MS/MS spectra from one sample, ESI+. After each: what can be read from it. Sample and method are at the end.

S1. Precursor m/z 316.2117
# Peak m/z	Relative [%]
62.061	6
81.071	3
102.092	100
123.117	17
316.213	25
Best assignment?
Low-mass fragments fit 123.117 C9H15+, 102.092 C5H12NO+, 62.061 C2H8NO+. Retention 2.1 min.

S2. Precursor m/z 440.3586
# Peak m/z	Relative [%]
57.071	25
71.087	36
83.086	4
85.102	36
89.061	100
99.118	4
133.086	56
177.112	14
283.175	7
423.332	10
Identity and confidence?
Low-mass fragments fit 89.061 C4H9O2+, 85.102 C6H13+, 71.087 C5H11+, 57.071 C4H9+. Often a marker: 89.061 (polyethylene glycol unit); isomers are possible. Retention 2.1 min.

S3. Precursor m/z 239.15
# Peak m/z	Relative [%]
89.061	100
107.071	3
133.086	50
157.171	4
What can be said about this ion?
Low-mass fragments fit 89.061 C4H9O2+. Often a marker: 89.061 (polyethylene glycol unit); isomers are possible. Retention 2.1 min.

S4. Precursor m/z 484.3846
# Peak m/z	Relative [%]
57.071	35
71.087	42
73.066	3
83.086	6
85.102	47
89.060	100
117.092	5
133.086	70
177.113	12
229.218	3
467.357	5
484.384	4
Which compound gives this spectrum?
Low-mass fragments fit 89.060 C4H9O2+, 85.102 C6H13+, 83.086 C6H11+, 71.087 C5H11+, 57.071 C4H9+. Often a marker: 89.060 (polyethylene glycol unit); isomers are possible. Retention 2.1 min.

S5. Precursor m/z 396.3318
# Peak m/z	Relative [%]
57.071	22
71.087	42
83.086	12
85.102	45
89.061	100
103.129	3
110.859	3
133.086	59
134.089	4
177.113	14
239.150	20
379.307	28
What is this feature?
Low-mass fragments fit 89.061 C4H9O2+, 85.102 C6H13+, 83.086 C6H11+, 71.087 C5H11+, 57.071 C4H9+. Often a marker: 89.061 (polyethylene glycol unit); isomers are possible. Retention 2.1 min.

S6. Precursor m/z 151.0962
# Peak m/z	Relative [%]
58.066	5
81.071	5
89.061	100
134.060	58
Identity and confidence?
Low-mass fragments fit 89.061 C4H9O2+, 58.066 C3H8N+. Often a marker: 89.061 (polyethylene glycol unit); isomers are possible. Retention 2.1 min.

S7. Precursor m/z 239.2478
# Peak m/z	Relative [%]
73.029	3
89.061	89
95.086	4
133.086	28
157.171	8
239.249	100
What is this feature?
Low-mass fragments fit 157.171 C9H21N2+. Retention 2.2 min.

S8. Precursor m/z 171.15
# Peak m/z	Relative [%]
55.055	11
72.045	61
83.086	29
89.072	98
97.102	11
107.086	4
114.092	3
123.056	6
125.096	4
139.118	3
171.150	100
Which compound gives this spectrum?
Low-mass fragments fit 97.102 C7H13+, 89.072 C3H9N2O+, 83.086 C6H11+, 72.045 C3H6NO+, 55.055 C4H7+. Retention 2.2 min.

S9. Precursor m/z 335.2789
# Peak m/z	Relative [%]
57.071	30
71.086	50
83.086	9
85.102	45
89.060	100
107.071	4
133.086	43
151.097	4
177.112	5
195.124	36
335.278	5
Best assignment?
Low-mass fragments fit 89.060 C4H9O2+, 85.102 C6H13+, 83.086 C6H11+, 71.086 C5H11+, 57.071 C4H9+. Often a marker: 89.060 (polyethylene glycol unit); isomers are possible. Retention 2.2 min.

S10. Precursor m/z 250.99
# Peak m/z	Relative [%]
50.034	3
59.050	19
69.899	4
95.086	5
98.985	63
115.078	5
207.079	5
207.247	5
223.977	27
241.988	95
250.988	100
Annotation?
Reads as inorganic or metal-containing ion. Retention 2.2 min.

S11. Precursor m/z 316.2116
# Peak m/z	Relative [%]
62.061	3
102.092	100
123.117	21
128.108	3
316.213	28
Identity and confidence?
Low-mass fragments fit 123.117 C9H15+, 102.092 C5H12NO+. Retention 2.2 min.

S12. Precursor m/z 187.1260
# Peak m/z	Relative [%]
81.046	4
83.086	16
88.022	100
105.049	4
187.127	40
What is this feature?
Low-mass fragments fit 83.086 C6H11+. Retention 2.3 min.

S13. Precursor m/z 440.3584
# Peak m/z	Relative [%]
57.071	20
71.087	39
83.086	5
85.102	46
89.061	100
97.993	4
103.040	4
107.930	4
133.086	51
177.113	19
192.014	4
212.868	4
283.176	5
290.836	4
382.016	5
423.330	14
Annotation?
Low-mass fragments fit 89.061 C4H9O2+, 85.102 C6H13+, 83.086 C6H11+, 71.087 C5H11+, 57.071 C4H9+. Often a marker: 89.061 (polyethylene glycol unit); isomers are possible. Retention 2.3 min.

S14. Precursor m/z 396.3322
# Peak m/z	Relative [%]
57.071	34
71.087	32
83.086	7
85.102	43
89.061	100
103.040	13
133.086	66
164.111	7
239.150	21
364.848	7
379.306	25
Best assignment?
Low-mass fragments fit 103.040 C4H7O3+, 89.061 C4H9O2+, 85.102 C6H13+, 83.086 C6H11+, 71.087 C5H11+, 57.071 C4H9+. Often a marker: 89.061 (polyethylene glycol unit); isomers are possible. Retention 2.3 min.

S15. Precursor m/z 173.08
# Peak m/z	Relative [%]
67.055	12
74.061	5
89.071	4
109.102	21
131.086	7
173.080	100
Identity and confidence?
Low-mass fragments fit 67.055 C5H7+. Retention 2.3 min.

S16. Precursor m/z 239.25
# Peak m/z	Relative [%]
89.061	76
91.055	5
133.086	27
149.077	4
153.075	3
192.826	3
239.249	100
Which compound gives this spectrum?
Unknown. Retention 2.3 min.

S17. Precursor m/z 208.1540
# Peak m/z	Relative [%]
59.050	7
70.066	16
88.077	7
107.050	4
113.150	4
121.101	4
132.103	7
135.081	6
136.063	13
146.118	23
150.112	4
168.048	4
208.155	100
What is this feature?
Low-mass fragments fit 150.112 C6H16NO3+, 88.077 C4H10NO+, 59.050 C3H7O+. Retention 2.3 min.

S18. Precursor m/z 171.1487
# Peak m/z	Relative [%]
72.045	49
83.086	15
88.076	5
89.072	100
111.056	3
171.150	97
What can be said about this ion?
Low-mass fragments fit 89.072 C3H9N2O+, 83.086 C6H11+, 72.045 C3H6NO+. Retention 2.3 min.

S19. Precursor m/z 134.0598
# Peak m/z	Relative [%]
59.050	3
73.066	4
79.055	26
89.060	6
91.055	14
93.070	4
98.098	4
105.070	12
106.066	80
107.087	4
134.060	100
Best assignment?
Low-mass fragments fit 106.066 C7H8N+, 91.055 C7H7+, 89.060 C4H9O2+, 79.055 C6H7+. Often a marker: 91.055 (benzyl or tropylium); isomers are possible. Retention 2.3 min.

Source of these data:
Source: Rhodospirillales_bacterium
MS platform: Q Exactive
Preparation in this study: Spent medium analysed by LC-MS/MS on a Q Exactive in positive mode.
Strain: URHD0017
Material: spent medium
Treatment: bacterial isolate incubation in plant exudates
Method: Q Exactive, positive mode, LC-MS/MS
Study: Avena isolates exudates uptake
